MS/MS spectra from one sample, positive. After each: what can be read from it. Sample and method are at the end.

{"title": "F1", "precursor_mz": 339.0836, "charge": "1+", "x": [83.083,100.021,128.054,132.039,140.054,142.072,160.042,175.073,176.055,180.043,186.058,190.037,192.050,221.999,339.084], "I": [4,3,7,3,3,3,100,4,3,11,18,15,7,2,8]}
C15H19N2O3S2+; most likely C15H18N2O3S2 as [M+H]+. No structure assigned. Class: Carboxylic acids and derivatives. RT 1231 s.
Fragment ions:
- m/z 128.054 C6H10NS+
- m/z 160.042 C6H10NO2S+ (loss of C9H9NOS)
- m/z 186.058 C8H12NO2S+ (loss of C7H7NOS)
- m/z 192.050 C7H14NOS2+ (loss of C8H5NO2)
- m/z 339.084 C15H19N2O3S2+ precursor
Structure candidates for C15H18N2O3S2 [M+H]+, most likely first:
- 30% Pyochelin Methyl Ester, COC(=O)C1CSC(C2CSC(c3ccccc3O)=N2)N1C
- 22% Thiazostatin B, CN1C(C2CSC(c3ccccc3O)=N2)SCC1(C)C(=O)O
- 48% none of these

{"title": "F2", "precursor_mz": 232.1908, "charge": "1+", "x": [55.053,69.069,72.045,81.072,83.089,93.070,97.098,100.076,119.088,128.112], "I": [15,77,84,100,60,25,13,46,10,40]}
Ion formula probably C12H26NO3+. RT 1231 s.
Fragment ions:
- m/z 55.053 C4H7+ (loss of C8H19NO3)
- m/z 69.069 C5H9+ (loss of C7H17NO3)
- m/z 72.045 C3H6NO+ (loss of C9H20O2)
- m/z 93.070 C7H9+ (loss of C5H17NO3)
- m/z 100.076 C5H10NO+ (loss of C7H16O2)
Structure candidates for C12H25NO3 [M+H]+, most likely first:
- 19% 5-(hydroxymethyl)-6,6-dipropylpiperidine-3,4-diol, CCCC1(CCC)NCC(O)C(O)C1CO
- 81% none of these

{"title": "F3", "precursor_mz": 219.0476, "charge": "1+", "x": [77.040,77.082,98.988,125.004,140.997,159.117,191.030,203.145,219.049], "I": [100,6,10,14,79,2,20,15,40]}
[M+H]+ of C12H10O2S, probably Diphenylsulfone, O=S(=O)(c1ccccc1)c1ccccc1. Class: Benzene and substituted derivatives. A better scan would help confirm this. RT 1267 s.
Fragment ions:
- m/z 77.040 C6H5+ phenyl
- m/z 98.988 C4H3OS+ (loss of C8H8O)
- m/z 125.004 C6H5OS+ (loss of C6H6O)
- m/z 219.049 C12H11O2S+ precursor
Structure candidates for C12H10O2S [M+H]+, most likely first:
- 86% Diphenylsulfone, O=S(=O)(c1ccccc1)c1ccccc1
- 14% none of these

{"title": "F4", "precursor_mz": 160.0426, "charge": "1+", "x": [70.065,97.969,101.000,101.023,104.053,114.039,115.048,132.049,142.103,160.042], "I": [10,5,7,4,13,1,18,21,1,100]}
Ion formula probably C6H10NO2S+. RT 1267 s.
Fragment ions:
- m/z 70.065 C4H8N+ (loss of C2H2O2S)
- m/z 97.969 C3NOS+ (loss of C3H10O)
- m/z 104.053 C4H10NS+ (loss of C2O2)
- m/z 132.049 C5H10NOS+ (loss of CO)
- m/z 160.042 C6H10NO2S+ precursor
Structure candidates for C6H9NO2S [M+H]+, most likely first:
- 11% 3-ethyl-4,5-dihydro-1,3-thiazol-3-ium-2-carboxylate, CC[N+]1=C(C(=O)[O-])SCC1
- 89% none of these

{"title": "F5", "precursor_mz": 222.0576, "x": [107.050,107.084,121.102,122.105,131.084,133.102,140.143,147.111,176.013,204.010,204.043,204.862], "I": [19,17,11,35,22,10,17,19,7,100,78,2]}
No annotation. RT 1227 s.

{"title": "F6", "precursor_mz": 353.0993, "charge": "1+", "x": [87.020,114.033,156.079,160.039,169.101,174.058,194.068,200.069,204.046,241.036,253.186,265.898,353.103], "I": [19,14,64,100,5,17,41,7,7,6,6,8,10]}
[M+H]+ of C16H20N2O3S2; best candidate, uncertain: Watasemycin B, CC1SC(c2ccccc2O)=NC1C1SCC(C)(C(=O)O)N1C. RT 1237 s.
Fragment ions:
- m/z 87.020 C2H3N2O2+
- m/z 156.079 C11H10N+ (loss of C5H11NO3S2)
- m/z 160.039 C9H6NO2+ (loss of C7H15NOS2)
- m/z 169.101 C13H13+ (loss of C3H8N2O3S2)
- m/z 174.058 C7H12NO2S+ (loss of C9H9NOS)
- m/z 194.068 C7H16NOS2+ (loss of C9H5NO2)
- m/z 204.046 C11H10NOS+ (loss of C5H11NO2S)
- m/z 241.036 C11H13O2S2+ (loss of C5H8N2O)
Structure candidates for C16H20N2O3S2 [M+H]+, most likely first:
- 70% Watasemycin B, CC1SC(c2ccccc2O)=NC1C1SCC(C)(C(=O)O)N1C
- 30% none of these

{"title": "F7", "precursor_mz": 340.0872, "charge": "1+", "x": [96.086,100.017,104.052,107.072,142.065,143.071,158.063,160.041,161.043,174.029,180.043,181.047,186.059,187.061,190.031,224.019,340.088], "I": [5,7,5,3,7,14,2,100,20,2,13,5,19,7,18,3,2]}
Tentative formulas, best first: C15H18NO6S+ 0.15. RT 1249 s.

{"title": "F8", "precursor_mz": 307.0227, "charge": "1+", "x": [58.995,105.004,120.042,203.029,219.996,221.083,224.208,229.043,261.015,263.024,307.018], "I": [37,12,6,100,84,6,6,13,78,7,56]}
Ion formula probably C13H11N2O3S2+. RT 1247 s.

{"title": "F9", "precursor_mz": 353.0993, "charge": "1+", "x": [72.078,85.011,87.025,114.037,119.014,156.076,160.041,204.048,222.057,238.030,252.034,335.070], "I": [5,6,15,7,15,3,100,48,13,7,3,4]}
Ion formula probably C16H21N2O3S2+. RT 1226 s.
Fragment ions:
- m/z 85.011 C4H5S+
- m/z 87.025 C4H7S+
- m/z 114.037 C5H8NS+
- m/z 160.041 C6H10NO2S+ (loss of C10H11NOS)
- m/z 204.048 C11H10NOS+ (loss of C5H11NO2S)
- m/z 222.057 C11H12NO2S+ (loss of C5H9NOS)
- m/z 238.030 C14H8NOS+ (loss of C2H13NO2S)
Structure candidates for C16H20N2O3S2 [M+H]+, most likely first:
- 26% Watasemycin B, CC1SC(c2ccccc2O)=NC1C1SCC(C)(C(=O)O)N1C
- 74% none of these

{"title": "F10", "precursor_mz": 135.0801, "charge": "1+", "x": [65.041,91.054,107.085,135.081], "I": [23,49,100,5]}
C9H11O+; most likely C9H10O as [M+H]+. No structure assigned. RT 1243 s.
Fragment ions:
- m/z 91.054 C7H7+ (loss of C2H4O)
- m/z 107.085 C8H11+ (loss of CO)
- m/z 135.081 C9H11O+ precursor
Structure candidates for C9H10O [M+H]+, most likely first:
- 23% 2,4-Dimethylbenzaldehyde, Cc1ccc(C=O)c(C)c1
- 7% 3,4-Dimethylbenzaldehyde, Cc1ccc(C=O)cc1C
- 4% 3,5-Dimethylbenzaldehyde, Cc1cc(C)cc(C=O)c1
- 66% none of these

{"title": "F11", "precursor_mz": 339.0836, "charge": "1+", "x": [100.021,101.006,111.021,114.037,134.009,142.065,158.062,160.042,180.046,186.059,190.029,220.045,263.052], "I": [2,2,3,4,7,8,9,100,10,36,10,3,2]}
C15H19N2O3S2+; most likely C15H18N2O3S2 as [M+H]+. No structure assigned. Class: Carboxylic acids and derivatives. RT 1243 s.
Fragment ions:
- m/z 114.037 C5H8NS+
- m/z 134.009 C4H8NS2+
- m/z 142.065 C10H8N+ (loss of C5H11NO3S2)
- m/z 160.042 C6H10NO2S+ (loss of C9H9NOS)
- m/z 180.046 C9H10NOS+ (loss of C6H9NO2S)
- m/z 186.059 C8H12NO2S+ (loss of C7H7NOS)
Structure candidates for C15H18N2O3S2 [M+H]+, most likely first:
- 30% Pyochelin Methyl Ester, COC(=O)C1CSC(C2CSC(c3ccccc3O)=N2)N1C
- 22% Thiazostatin B, CN1C(C2CSC(c3ccccc3O)=N2)SCC1(C)C(=O)O
- 48% none of these

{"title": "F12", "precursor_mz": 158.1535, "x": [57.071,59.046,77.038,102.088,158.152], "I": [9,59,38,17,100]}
The ion is C9H20NO+. RT 1238 s.

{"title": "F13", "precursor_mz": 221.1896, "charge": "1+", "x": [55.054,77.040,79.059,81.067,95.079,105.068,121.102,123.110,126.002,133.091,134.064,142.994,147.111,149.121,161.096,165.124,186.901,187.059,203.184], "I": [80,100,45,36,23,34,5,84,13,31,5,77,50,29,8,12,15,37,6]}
The ion is C15H25O+. A better scan would help confirm this. Some main peaks are unassigned, so the spectrum may be mixed. RT 1242 s.

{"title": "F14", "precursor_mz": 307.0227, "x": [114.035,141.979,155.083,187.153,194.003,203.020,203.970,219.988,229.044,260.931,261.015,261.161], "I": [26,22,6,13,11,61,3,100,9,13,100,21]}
C13H11N2O3S2+; most likely C13H10N2O3S2 as [M+H]+. No structure assigned. Class: Carboxylic acids and derivatives. A better scan would help confirm this. RT 1235 s.
Fragment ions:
- m/z 141.979 C5H4NS2+ (loss of C8H7NO3)
- m/z 155.083 C12H11+ (loss of CN2O3S2)
- m/z 219.988 C10H6NOS2+ (loss of C3H5NO2)
- m/z 229.044 C12H9N2OS+ (loss of CH2O2S)
- m/z 261.015 C12H9N2OS2+ (loss of CH2O2)
Structure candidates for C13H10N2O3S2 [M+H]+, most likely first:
- 48% O=C(O)C1CSC(c2csc(-c3ccccc3O)n2)=N1
- 5% C=COc1ccc2nc(C3=NC(C(=O)O)CS3)sc2c1
- 3% O=C(O)C1CSC(C=Cc2nc3ccc(O)cc3s2)=N1
- 44% none of these

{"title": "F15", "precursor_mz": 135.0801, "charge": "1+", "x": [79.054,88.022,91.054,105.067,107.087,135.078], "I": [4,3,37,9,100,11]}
C9H11O+; most likely C9H10O as [M+H]+. No structure assigned. Class: Benzene and substituted derivatives. RT 1231 s.
Fragment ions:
- m/z 91.054 C7H7+ (loss of C2H4O)
- m/z 107.087 C8H11+ (loss of CO)
Structure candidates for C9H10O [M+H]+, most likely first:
- 15% 3,4-Dimethylbenzaldehyde, Cc1ccc(C=O)cc1C
- 7% 2,4-Dimethylbenzaldehyde, Cc1ccc(C=O)c(C)c1
- 4% 3,5-Dimethylbenzaldehyde, Cc1cc(C)cc(C=O)c1
- 74% none of these

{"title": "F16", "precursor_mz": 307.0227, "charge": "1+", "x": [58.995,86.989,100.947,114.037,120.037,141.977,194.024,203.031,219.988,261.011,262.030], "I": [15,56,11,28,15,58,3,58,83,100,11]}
The ion is C13H11N2O3S2+. RT 1249 s.

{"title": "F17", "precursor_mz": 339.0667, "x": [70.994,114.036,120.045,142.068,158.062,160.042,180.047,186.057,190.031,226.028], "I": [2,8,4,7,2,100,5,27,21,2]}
Tentative formulas, best first: C14H15N2O6S+ 0.13. RT 1247 s.

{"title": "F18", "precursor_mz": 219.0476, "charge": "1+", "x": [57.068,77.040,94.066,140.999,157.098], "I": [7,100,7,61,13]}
[M+H]+ of C12H10O2S, probably Diphenylsulfone, O=S(=O)(c1ccccc1)c1ccccc1. Some main peaks are unassigned, so the spectrum may be mixed. RT 1229 s.

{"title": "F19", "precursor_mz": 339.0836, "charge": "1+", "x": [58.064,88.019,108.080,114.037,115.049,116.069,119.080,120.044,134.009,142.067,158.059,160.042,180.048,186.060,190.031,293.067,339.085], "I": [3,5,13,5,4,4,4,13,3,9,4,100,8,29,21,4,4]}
C15H19N2O3S2+; most likely C15H18N2O3S2 as [M+H]+. No structure assigned. Class: Carboxylic acids and derivatives. A better scan would help confirm this. RT 1233 s.
Fragment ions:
- m/z 108.080 C7H10N+
- m/z 114.037 C5H8NS+
- m/z 115.049 C4H7N2O2+
- m/z 120.044 C7H6NO+
- m/z 142.067 C7H12NS+ (loss of C8H7NO3S)
- m/z 160.042 C6H10NO2S+ (loss of C9H9NOS)
- m/z 180.048 C9H10NOS+ (loss of C6H9NO2S)
- m/z 186.060 C8H12NO2S+ (loss of C7H7NOS)
- m/z 190.031 C10H8NOS+ (loss of C5H11NO2S)
- m/z 339.085 C15H19N2O3S2+ precursor
Structure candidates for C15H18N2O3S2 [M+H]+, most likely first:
- 30% Pyochelin Methyl Ester, COC(=O)C1CSC(C2CSC(c3ccccc3O)=N2)N1C
- 20% Thiazostatin B, CN1C(C2CSC(c3ccccc3O)=N2)SCC1(C)C(=O)O
- 50% none of these

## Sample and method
Source: Streptomyces sp.
Acquired on: 6530A Q-TOF LC/MS
Study design: Extracts of environmental Streptomyces and Nocardia actinobacterial isolates from Mexico were profiled by LC-MS/MS for natural products discovery. The design is a survey of isolates without treatment groups.
Run details: latitude and longitude as deposited: 18.06 N, 89.48 W
Study: Mexican Actinobacterial Isolates
Repository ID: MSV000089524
